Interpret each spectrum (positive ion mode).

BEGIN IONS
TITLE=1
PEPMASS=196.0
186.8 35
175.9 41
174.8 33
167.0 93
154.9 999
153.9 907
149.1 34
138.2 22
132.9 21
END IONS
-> Likely inorganic or metal-containing ion. A better scan would help confirm this. Retention time: 1419 s.

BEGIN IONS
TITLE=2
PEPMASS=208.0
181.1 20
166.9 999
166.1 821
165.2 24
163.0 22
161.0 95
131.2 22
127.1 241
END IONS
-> Likely inorganic or metal-containing ion. A better scan would help confirm this. Retention time: 1420 s.

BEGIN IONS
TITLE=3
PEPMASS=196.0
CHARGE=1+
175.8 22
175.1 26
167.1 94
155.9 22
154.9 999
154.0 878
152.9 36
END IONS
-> Likely inorganic or metal-containing ion. A better scan would help confirm this. Retention time: 1420 s.

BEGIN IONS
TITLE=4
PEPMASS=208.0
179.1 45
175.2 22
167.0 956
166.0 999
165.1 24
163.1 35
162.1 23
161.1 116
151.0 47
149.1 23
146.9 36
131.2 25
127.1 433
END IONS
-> Likely inorganic or metal-containing ion. A better scan would help confirm this. Retention time: 1421 s.

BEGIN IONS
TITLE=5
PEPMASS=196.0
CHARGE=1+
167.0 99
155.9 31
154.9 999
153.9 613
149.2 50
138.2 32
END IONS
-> Likely inorganic or metal-containing ion. A better scan would help confirm this. Retention time: 1422 s.

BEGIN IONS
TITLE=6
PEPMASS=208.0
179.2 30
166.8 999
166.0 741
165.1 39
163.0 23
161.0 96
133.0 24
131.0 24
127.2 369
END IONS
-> Likely inorganic or metal-containing ion. A better scan would help confirm this. Retention time: 1422 s.

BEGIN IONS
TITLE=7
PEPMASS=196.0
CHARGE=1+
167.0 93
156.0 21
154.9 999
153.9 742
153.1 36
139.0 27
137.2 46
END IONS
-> Likely inorganic or metal-containing ion. A better scan would help confirm this. Retention time: 1423 s.

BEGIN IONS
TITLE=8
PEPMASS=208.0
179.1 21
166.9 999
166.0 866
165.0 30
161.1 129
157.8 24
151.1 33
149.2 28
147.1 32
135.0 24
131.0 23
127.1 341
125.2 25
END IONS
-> Likely inorganic or metal-containing ion. A better scan would help confirm this. Retention time: 1424 s.

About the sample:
Organism or sample type: Thalassiosira pseudonana
Acquired on: Thermo Scientific LTQ FT Ultra
Run details: extract: 90:10 water:acetonitrile; method: reverse phase LC, LTQ FT Ultra, ESI positive
Study: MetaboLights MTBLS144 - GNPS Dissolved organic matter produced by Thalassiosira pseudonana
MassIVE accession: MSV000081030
